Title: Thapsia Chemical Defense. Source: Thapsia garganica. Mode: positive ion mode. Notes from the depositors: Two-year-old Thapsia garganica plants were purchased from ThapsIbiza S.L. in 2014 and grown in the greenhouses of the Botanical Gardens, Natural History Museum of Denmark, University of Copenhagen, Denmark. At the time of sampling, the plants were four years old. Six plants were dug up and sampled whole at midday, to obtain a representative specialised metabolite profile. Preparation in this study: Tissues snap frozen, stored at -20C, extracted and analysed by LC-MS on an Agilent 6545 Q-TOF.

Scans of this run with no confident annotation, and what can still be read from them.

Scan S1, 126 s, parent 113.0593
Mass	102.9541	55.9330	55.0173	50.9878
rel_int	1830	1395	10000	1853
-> Ion formula probably C6H9O2+. This scan alone may not settle the call.

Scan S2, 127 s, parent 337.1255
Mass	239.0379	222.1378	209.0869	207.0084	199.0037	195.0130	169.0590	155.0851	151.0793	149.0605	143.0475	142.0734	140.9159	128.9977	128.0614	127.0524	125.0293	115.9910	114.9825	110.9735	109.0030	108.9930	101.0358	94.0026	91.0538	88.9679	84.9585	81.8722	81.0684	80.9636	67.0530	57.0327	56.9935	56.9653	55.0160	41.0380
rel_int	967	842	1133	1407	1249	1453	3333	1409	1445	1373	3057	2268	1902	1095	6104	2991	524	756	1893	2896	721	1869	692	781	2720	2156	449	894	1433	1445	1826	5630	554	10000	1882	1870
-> Ion formula C15H22NaO7+; adduct and structure open. This scan alone may not settle the call. Some main peaks are unassigned, so the spectrum may be mixed.

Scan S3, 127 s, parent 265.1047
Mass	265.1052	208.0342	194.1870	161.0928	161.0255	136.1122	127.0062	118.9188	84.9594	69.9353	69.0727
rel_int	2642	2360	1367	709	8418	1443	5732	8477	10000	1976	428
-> Ion formula probably C12H18NaO5+. This scan alone may not settle the call. Some main peaks are unassigned, so the spectrum may be mixed.

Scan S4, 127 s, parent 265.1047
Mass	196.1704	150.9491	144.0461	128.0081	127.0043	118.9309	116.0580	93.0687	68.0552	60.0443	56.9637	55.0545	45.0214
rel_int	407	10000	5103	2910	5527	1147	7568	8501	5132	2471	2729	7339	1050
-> Ion formula probably C12H18NaO5+. This scan alone may not settle the call. Some main peaks are unassigned, so the spectrum may be mixed.

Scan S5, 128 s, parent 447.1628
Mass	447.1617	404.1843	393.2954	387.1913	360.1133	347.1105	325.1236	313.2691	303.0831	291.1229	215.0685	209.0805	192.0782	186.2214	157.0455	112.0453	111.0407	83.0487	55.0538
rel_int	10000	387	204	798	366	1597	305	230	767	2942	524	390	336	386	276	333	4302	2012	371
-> Fragment formulas: 303.0831 C14H16NaO6+, 291.1229 C16H19O5+, 111.0407 C4H8NaO2+, 83.0487 C5H7O+. C21H28NaO9+; most likely C21H28O9 as [M+Na]+. No structure assigned.
Ranked candidates for C21H28O9 [M+Na]+: CC=C(C)C(=O)OC(c1cc(OC)c2c(c1)OCO2)C(C)OC(=O)C(C)(O)C(C)O (in silico) (0.16); not listed (0.84)

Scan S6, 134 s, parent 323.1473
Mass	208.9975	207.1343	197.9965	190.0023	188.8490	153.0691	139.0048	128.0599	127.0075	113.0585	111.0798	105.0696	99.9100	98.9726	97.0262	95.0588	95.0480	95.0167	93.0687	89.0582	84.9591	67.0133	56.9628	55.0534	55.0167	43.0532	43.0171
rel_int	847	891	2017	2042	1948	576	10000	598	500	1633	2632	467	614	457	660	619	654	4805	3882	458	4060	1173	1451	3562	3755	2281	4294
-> Ion formula probably C15H24NaO6+. This scan alone may not settle the call. Some main peaks are unassigned, so the spectrum may be mixed.

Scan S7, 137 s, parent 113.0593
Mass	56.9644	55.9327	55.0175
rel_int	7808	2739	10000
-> Ion formula C6H9O2+; adduct and structure open. This scan alone may not settle the call. Some main peaks are unassigned, so the spectrum may be mixed.

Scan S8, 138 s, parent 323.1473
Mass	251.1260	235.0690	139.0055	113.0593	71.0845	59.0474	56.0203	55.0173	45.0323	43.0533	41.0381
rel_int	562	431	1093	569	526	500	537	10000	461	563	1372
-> Ion formula probably C15H24NaO6+. This scan alone may not settle the call.
Ranked candidates for C15H24O6 [M+Na]+: 2-[2-(2-prop-2-enoyloxypropoxy)propoxy]propyl prop-2-enoate, C=CC(=O)OCC(C)OCC(C)OCC(C)OC(=O)C=C (0.25); C=CC(=O)OC(C)COCC(C)OCC(C)OC(=O)C=C (0.04); C=CC(=O)OCCOCC(C)(C)COCCOC(=O)C=C (0.03); not listed (0.68)

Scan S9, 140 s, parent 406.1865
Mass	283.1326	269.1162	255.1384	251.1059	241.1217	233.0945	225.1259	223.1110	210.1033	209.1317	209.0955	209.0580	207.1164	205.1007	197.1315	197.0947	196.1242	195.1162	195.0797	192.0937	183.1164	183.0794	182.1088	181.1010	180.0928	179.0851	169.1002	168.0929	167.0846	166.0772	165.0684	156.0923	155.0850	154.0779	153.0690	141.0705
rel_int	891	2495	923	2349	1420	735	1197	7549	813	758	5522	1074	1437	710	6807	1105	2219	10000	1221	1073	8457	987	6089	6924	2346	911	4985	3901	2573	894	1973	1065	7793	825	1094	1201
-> Probably not a sample metabolite as such: calcium adduct ion, CaC17H34O8+.

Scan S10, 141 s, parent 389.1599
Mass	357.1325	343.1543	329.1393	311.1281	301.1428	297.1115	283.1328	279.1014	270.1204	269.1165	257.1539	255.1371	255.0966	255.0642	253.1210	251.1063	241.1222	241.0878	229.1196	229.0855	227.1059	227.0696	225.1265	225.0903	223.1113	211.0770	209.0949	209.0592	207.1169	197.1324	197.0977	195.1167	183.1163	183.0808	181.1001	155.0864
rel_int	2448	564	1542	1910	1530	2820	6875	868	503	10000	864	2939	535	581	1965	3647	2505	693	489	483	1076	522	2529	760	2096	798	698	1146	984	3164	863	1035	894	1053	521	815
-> Probably not a sample metabolite as such: calcium adduct ion, CaC18H27N3O4+.

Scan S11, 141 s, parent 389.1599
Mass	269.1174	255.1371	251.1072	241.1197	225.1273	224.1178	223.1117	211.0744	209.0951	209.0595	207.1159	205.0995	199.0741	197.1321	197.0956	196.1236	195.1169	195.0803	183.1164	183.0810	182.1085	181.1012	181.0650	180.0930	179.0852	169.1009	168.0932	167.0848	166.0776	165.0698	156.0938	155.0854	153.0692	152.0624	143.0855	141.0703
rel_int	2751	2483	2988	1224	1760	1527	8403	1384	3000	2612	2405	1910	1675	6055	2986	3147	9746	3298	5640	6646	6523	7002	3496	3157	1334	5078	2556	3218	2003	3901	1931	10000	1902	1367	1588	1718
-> Probably not a sample metabolite as such: calcium adduct ion, CaC18H27N3O4+.

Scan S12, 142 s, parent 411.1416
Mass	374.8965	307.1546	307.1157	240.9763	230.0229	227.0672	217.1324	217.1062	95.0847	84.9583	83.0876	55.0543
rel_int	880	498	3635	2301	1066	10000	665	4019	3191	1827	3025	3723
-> Ion formula probably C21H24NaO7+.

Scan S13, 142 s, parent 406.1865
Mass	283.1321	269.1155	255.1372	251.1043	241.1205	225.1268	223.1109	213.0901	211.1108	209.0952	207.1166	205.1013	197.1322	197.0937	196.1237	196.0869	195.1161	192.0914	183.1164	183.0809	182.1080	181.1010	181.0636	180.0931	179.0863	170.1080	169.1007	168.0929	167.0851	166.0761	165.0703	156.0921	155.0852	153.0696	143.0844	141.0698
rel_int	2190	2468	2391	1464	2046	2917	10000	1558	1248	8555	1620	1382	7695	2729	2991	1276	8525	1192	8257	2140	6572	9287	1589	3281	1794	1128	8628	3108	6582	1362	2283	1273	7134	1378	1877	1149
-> Probably not a sample metabolite as such: calcium adduct ion, CaC17H34O8+.

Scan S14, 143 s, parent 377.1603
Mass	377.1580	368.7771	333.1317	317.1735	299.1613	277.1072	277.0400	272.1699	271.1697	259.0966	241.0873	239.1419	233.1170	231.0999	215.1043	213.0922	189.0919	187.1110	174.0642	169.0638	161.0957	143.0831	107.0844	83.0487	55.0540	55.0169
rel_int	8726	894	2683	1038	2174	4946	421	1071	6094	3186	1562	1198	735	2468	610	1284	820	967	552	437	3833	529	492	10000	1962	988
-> Assigned ions: 333.1317 C18H21O6+, 277.1072 C15H17O5+, 271.1697 C18H23O2+, 259.0966 C15H15O4+, 161.0957 C11H13O+, 83.0487 C5H7O+. C20H25O7+; most likely C20H24O7 as [M+H]+. No structure assigned.

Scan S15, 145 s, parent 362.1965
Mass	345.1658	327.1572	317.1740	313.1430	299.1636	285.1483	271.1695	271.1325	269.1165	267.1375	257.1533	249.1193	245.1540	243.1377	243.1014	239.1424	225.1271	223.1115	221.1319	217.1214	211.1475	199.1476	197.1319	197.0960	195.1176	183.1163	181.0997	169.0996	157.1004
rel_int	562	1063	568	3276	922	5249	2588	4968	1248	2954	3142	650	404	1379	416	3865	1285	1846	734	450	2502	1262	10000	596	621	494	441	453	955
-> Probably not a sample metabolite as such: calcium adduct ion, CaC16H34O6+.

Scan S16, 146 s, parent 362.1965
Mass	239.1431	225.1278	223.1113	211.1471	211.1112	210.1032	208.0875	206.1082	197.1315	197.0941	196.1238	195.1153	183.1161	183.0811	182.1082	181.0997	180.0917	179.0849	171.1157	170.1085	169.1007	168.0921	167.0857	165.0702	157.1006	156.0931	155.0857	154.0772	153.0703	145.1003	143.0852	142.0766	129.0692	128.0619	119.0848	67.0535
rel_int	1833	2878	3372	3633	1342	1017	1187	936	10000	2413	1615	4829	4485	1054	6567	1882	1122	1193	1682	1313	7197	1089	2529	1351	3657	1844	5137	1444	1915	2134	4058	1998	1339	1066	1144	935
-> Probably not a sample metabolite as such: calcium adduct ion, CaC16H34O6+.
